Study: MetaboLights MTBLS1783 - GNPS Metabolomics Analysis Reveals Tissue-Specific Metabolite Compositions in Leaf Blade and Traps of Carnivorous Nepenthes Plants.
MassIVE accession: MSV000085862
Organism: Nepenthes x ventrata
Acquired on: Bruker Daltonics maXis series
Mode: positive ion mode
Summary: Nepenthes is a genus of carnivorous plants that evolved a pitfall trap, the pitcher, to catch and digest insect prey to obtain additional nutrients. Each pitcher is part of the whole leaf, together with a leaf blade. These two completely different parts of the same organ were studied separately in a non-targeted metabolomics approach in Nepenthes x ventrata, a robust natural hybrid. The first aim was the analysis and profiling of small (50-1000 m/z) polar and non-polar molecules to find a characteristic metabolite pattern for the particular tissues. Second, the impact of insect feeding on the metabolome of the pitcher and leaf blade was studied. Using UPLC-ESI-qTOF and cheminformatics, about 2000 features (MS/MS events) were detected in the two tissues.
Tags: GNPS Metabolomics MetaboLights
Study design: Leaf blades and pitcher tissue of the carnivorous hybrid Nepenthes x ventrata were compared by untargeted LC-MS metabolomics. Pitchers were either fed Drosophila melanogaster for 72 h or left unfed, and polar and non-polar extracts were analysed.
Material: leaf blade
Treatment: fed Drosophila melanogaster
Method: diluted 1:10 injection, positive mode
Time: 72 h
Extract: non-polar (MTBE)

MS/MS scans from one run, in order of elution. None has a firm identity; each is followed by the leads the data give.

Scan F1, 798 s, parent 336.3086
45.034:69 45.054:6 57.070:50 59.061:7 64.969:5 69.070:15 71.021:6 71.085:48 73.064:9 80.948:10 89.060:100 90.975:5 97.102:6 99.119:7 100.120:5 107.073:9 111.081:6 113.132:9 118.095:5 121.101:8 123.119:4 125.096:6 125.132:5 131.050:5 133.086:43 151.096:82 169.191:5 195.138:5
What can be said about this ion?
Likely Triethylene Glycol Monododecyl Ether, CCCCCCCCCCCCOCCOCCOCCO or a close isomer (C18H38O4, [M+NH4]+). Likely class: Organooxygen compounds.
Assigned peaks: m/z 151.096 C6H15O4+; m/z 125.132 C9H17+; m/z 125.096 C8H13O+; m/z 121.101 C9H13+; m/z 113.132 C8H17+; m/z 97.102 C7H13+; m/z 73.064 C4H9O+; m/z 71.085 C5H11+; m/z 69.070 C5H9+; m/z 57.070 C4H9+; m/z 45.034 C2H5O+
Candidates for C18H38O4 [M+NH4]+, with the chance of each: 0.73 Triethylene Glycol Monododecyl Ether, CCCCCCCCCCCCOCCOCCOCCO; 0.03 2-[2-[2-(10-methylundecoxy)ethoxy]ethoxy]ethanol, CC(C)CCCCCCCCCOCCOCCOCCO; 0.24 something else

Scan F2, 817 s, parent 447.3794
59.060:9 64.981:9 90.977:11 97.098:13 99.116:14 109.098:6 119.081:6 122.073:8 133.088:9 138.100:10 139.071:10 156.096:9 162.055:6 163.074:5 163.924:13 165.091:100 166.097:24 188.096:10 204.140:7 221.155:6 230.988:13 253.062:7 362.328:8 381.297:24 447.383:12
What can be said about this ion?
Low-mass fragments fit 165.091 C10H13O2+, 119.081 C4H11N2O2+, 99.116 C7H15+, 59.060 C2H7N2+.

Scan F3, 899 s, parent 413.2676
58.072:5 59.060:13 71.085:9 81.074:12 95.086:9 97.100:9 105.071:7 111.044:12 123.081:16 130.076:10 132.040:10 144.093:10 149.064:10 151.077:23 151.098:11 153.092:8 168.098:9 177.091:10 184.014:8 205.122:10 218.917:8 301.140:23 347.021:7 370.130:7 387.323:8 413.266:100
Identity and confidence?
Tentative composition C26H37O4+. The call may need more than this one scan.

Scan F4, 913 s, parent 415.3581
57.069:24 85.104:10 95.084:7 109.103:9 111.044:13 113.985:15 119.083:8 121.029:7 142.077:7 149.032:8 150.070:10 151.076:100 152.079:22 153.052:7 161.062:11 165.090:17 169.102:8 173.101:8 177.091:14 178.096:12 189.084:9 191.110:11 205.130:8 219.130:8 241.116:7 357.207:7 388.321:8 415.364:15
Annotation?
Low-mass fragments fit 151.076 C9H11O2+, 111.044 C6H7O2+.

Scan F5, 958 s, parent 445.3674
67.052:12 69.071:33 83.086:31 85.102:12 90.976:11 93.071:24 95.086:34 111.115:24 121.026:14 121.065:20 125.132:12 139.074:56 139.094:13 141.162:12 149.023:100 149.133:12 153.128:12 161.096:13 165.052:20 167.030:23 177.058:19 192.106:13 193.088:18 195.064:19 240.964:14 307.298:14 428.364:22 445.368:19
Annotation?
Tentative composition C29H49O3+. The call may need more than this one scan.

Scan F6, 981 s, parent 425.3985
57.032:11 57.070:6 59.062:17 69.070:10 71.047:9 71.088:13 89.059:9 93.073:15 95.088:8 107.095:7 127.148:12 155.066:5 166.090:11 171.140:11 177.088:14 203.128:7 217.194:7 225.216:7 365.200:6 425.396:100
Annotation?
Tentative composition C27H53O3+. This scan alone may not settle the call.

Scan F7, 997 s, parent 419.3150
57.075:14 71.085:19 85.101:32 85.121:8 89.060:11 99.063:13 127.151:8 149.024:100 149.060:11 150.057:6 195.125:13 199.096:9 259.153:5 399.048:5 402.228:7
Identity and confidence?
Low-mass fragments fit 89.060 C4H9O2+, 85.101 C6H13+, 71.085 C5H11+.

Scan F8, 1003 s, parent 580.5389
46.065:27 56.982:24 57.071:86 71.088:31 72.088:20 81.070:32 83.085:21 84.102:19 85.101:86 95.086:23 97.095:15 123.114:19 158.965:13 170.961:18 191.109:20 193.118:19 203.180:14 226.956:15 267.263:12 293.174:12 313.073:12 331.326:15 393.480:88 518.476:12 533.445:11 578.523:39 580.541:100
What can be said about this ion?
Low-mass fragments fit 95.086 C7H11+, 85.101 C6H13+, 83.085 C6H11+, 81.070 C6H9+, 46.065 C2H8N+.

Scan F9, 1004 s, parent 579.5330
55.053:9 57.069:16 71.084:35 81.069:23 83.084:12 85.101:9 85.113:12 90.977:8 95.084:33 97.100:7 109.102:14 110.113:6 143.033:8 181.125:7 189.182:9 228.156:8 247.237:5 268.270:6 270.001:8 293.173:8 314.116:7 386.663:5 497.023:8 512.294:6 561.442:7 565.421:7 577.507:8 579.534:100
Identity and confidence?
Tentative composition C37H71O4+.

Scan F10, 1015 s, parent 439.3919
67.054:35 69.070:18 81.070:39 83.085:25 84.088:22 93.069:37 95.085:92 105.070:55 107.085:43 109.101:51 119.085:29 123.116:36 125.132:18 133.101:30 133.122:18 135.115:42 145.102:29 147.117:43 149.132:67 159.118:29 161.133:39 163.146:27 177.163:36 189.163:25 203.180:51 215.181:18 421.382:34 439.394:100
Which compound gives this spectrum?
Tentative composition C31H51O+. This scan alone may not settle the call.
Assigned peaks: m/z 439.394 C31H51O+ (precursor); m/z 421.382 C31H49+; m/z 203.180 C15H23+; m/z 189.163 C14H21+; m/z 177.163 C13H21+; m/z 149.132 C11H17+; m/z 147.117 C11H15+; m/z 133.101 C10H13+; m/z 125.132 C9H17+; m/z 123.116 C9H15+; m/z 119.085 C9H11+; m/z 109.101 C8H13+; m/z 107.085 C8H11+; m/z 105.070 C8H9+; m/z 95.085 C7H11+; m/z 93.069 C7H9+; m/z 83.085 C6H11+; m/z 81.070 C6H9+; m/z 69.070 C5H9+; m/z 67.054 C5H7+
Candidates for C31H50O [M+H]+, with the chance of each: 0.11 C=CC12CCC(C(=C)C)C1C1CCC3C4(C)CCC(O)C(C)(C)C4CCC3(C)C1(C)CC2; 0.06 C=C(C)C(C)C=CC(C)C1CCC2(C)C3CCC4C(C)(C)C(O)CCC45CC35CCC12C; 0.83 something else

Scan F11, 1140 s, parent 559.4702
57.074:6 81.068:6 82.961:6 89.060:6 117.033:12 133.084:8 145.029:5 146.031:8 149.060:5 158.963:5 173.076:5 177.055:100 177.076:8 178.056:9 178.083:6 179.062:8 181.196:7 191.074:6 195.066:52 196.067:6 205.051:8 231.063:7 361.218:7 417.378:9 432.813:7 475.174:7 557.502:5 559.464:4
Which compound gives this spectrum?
Tentative composition C36H63O4+. The call may need more than this one scan.

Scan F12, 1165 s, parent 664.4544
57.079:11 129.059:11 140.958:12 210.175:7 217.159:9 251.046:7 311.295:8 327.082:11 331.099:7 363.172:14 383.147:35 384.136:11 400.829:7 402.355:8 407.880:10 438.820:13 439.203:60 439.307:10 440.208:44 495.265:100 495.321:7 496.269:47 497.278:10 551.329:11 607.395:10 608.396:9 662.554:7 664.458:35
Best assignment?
Composition C42H64O4P+; not identified further. What was isolated is the M+1 isotope of that ion.

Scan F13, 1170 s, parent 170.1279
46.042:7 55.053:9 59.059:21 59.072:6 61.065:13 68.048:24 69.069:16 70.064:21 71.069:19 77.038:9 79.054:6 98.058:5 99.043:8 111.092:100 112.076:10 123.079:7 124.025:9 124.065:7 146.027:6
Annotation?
Low-mass fragments fit 112.076 C6H10NO+, 111.092 C6H11N2+, 79.054 C6H7+, 61.065 C3H9O+.

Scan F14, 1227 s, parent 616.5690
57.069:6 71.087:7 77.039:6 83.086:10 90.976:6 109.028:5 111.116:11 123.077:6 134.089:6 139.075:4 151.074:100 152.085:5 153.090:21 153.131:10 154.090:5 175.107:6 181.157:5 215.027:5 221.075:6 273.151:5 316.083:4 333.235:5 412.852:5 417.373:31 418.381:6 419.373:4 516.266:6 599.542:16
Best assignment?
Neutral losses: NH3 to 599.542. Low-mass fragments fit 111.116 C8H15+, 109.028 C6H5O2+, 83.086 C6H11+, 77.039 C6H5+.

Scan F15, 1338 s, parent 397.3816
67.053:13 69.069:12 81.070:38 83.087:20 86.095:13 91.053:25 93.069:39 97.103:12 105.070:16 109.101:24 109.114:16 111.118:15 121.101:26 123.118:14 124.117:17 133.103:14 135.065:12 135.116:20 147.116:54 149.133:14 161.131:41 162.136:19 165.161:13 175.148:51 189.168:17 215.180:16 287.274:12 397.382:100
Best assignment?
Low-mass fragments fit 149.133 C11H17+, 135.065 C5H11O4+, 121.101 C9H13+, 109.101 C8H13+, 93.069 C7H9+, 81.070 C6H9+.

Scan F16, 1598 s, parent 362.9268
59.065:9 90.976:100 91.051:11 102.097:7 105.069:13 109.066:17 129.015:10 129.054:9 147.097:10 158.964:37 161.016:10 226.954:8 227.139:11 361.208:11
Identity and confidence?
Reads as inorganic or metal-containing ion. This scan alone may not settle the call.
